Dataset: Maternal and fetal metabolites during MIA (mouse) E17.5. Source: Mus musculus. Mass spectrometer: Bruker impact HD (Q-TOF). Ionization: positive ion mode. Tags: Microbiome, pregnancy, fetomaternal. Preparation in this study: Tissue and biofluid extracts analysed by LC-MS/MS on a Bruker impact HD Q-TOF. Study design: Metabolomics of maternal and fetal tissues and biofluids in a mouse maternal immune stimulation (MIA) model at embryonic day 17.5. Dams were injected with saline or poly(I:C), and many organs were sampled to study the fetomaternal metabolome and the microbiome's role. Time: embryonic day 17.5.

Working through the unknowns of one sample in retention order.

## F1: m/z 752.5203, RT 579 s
strong (>30%): 184.0735 [C5H15NO4P+]
medium (5-30%): 124.9999 [C2H6O4P+] 146.9788 183.8677 185.0826 577.5227 579.5250 620.0378 748.5792 749.5648 750.5328 752.5193 [C42H75NO8P+ (precursor)]
weak (<5%): 577.1887 725.5038
What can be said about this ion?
C42H75NO8P+; most likely C42H74NO8P as [M+H]+. No structure assigned. Estimated probability 0.87.

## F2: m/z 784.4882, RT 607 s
strong (>30%): 184.0722
medium (5-30%): 125.0024 185.0757 186.0788 208.0004 621.4943 643.4716 [C39H66NO4P+•] 780.5434 781.5552 782.5647 782.6032 784.4945 [C43H72NNaO8P+ (precursor)]
weak (<5%): 146.9786 741.4506
What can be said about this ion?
Best ion formula, uncertain: C43H72NNaO8P+. Estimated probability 0.57.

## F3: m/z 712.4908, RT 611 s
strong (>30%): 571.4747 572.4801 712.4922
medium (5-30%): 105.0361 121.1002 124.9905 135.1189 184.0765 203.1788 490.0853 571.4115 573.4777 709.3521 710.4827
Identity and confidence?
The ion is C39H71NO8P+.

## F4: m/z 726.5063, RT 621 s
strong (>30%): 184.0725 726.5038 [C38H74NNaO8P+ (precursor)]
medium (5-30%): 146.9805 [C2H5NaO4P+] 185.0758 521.4546 543.4421 544.4482 667.4357
weak (<5%): 86.0956 124.9989 522.4572 666.4933 668.4374 724.9998
What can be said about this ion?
Best ion formula, uncertain: C38H74NNaO8P+. Likely class: Glycerophospholipids. A better scan would help confirm this. Estimated probability 0.88.

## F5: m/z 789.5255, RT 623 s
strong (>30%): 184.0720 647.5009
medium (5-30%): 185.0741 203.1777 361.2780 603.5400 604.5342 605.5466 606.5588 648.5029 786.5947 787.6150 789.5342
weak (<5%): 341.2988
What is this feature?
Best ion formula, uncertain: C45H75NO8P+. Likely class: Glycerophospholipids. The selected precursor is its M+1 isotope peak. Estimated probability 0.89.

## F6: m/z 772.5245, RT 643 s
strong (>30%): 184.0725 [C5H15NO4P+] 385.2741 [C25H37O3+] 772.5261 [C45H75NO7P+ (precursor)]
medium (5-30%): 126.0555 [C6H8NO2+] 146.9834 [C4H4O4P+] 195.0028 361.2622 386.2734 388.2655 577.5301 [C41H69O+ (C4H6NO6P lost)] 631.5118 769.5842 769.6708 770.6736
What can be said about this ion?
The ion is C45H75NO7P+. A better scan would help confirm this. Estimated probability 0.93.

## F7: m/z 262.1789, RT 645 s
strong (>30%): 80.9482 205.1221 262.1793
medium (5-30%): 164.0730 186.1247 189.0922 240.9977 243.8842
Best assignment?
Best ion formula, uncertain: C16H24NO2+. A better scan would help confirm this.

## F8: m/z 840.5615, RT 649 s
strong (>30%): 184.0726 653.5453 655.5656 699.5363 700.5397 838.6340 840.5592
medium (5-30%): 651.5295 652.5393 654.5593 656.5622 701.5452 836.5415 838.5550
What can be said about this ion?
No formula scored well. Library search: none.

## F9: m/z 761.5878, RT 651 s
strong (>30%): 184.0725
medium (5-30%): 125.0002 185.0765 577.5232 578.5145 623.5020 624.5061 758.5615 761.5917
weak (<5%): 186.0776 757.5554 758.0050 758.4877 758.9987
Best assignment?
Tentatively the lipid PC 34:1 (C42H82NO8P, [M+H]+). The selected precursor is its M+1 isotope peak. Estimated probability 0.67.

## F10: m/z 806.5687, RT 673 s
strong (>30%): 184.0727 [C5H15NO4P+] 806.5696 [C46H81NO8P+ (precursor)]
medium (5-30%): 185.0770
weak (<5%): 124.9983 804.5449
What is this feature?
Probably PC 38:6, C46H80NO8P, as [M+H]+. Estimated probability 0.89.

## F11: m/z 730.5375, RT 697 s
strong (>30%): 184.0723 [C5H15NO4P+] 728.5209 730.5345 [C40H77NO8P+ (precursor)]
medium (5-30%): 146.9810 185.0760 523.4665 545.4535 [C35H61O4+ (C5H16NO4P lost)] 669.4488
weak (<5%): 124.9985 163.0137 524.4753 546.4551 670.4494 727.5334
Which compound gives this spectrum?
C40H77NO8P+; most likely C40H76NO8P as [M+H]+. No structure assigned. A better scan would help confirm this. Estimated probability 0.90.

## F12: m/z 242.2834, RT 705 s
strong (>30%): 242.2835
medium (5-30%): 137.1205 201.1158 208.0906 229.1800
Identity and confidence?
Best ion formula, uncertain: C16H36N+.

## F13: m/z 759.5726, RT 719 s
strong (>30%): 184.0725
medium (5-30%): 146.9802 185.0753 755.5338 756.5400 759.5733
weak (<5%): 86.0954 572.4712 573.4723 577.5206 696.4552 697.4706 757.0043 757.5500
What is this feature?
Tentatively the lipid PC 34:2 (C42H80NO8P, [M+H]+). The selected precursor is its M+1 isotope peak. Estimated probability 0.68.

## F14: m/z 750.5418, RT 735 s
strong (>30%): 146.9807 549.4866 [C35H65O4+] 571.4717 [C37H63O4+ (C6H14NO3P lost)] 695.4630 750.5412 [C43H77NO7P+ (precursor)]
medium (5-30%): 184.0730 [C5H15NO4P+] 387.2810 439.2138 550.4928 572.4698 609.5202 611.5402 [C41H71O3+ (C2H6NO4P lost)] 696.4659 748.5189
What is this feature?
The ion is C43H77NO7P+. A better scan would help confirm this. Estimated probability 0.94.

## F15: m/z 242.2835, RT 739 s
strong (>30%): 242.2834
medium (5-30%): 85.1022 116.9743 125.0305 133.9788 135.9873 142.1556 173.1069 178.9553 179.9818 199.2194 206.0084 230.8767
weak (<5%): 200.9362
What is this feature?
Best ion formula, uncertain: C16H36N+.

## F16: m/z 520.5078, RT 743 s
strong (>30%): 264.2680 [C18H34N+] 282.2789 [C18H36NO+] 520.5082 [C34H66NO2+ (precursor)]
medium (5-30%): 252.2686 [C17H34N+] 265.2718 517.3525
weak (<5%): 101.0683 138.1245 237.1110 256.2585 283.2735 329.2018 454.9816 502.5030
What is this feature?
Best ion formula, uncertain: C34H66NO2+. The call may need more than this one scan. Estimated probability 0.61.

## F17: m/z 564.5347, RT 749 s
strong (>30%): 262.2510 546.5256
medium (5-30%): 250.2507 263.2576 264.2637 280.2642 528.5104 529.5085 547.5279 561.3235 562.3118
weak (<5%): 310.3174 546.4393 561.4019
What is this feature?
Best ion formula, uncertain: C36H70NO3+. Another ion of the same compound would help confirm this.

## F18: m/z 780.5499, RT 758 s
strong (>30%): 184.0733 780.5491 [C42H80NNaO8P+ (precursor)]
medium (5-30%): 146.9801 185.0733 575.5060 576.5079 597.4825 598.4855 599.5199 601.5258 693.9937 721.4781 [C39H71NaO8P+ (C3H9N lost)] 722.4786 778.5869
Which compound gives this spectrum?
Best ion formula, uncertain: C42H80NNaO8P+. Estimated probability 0.62.

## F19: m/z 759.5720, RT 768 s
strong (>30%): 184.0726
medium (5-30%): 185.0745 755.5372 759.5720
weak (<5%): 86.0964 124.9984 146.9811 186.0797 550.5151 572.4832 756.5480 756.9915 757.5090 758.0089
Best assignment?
Tentatively the lipid PC 34:2 (C42H80NO8P, [M+H]+). The selected precursor is its M+1 isotope peak. Estimated probability 0.50.

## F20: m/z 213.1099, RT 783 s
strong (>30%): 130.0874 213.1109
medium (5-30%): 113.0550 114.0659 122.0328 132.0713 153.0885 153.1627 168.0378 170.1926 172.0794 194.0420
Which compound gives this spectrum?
Losses from the precursor: C2H4O2 to 153.0885. By mass alone: 114.0659 C4H8N3O+. No formula scored well. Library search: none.

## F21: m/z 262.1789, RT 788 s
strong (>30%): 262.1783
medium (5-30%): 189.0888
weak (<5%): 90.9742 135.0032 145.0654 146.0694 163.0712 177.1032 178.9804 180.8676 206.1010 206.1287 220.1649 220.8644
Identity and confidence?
Best ion formula, uncertain: C16H24NO2+. A better scan would help confirm this.

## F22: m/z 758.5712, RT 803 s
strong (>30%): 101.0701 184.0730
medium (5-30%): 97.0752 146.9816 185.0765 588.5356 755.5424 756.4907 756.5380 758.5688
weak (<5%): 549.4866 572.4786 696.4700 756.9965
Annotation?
Best ion formula, uncertain: C42H81NO8P+.

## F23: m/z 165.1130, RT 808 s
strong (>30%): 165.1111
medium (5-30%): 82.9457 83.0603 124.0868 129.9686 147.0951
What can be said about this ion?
By mass alone: 83.0603 C4H7N2+. Tentative formulas, best first: C8H13N4+ 0.16. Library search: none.

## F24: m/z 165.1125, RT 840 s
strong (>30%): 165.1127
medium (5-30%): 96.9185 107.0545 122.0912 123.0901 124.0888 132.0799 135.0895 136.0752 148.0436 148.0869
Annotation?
Best ion formula, uncertain: C8H13N4+. A better scan would help confirm this.

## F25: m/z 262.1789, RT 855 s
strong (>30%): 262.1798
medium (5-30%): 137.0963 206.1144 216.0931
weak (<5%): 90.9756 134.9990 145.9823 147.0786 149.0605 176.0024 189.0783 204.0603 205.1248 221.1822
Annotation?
Best ion formula, uncertain: C16H24NO2+. A better scan would help confirm this.

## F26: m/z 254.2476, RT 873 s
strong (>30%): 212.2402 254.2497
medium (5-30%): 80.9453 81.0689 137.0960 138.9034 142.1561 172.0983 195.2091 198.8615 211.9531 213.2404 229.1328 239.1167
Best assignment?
By mass alone: 81.0689 C6H9+. No formula scored well. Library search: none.

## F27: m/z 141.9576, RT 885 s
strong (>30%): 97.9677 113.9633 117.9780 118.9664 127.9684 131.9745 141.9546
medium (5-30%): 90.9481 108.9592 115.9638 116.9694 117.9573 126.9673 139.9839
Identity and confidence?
Likely inorganic or metal-containing ion. Estimated probability 0.80.

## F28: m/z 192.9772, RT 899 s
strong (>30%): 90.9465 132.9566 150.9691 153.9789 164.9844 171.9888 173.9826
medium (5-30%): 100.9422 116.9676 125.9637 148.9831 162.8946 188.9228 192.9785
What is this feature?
Likely inorganic or metal-containing ion. Estimated probability 0.65.

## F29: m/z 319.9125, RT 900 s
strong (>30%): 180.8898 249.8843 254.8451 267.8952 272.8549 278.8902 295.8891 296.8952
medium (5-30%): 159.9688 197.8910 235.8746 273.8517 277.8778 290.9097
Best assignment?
Likely inorganic or metal-containing ion. Estimated probability 0.65.
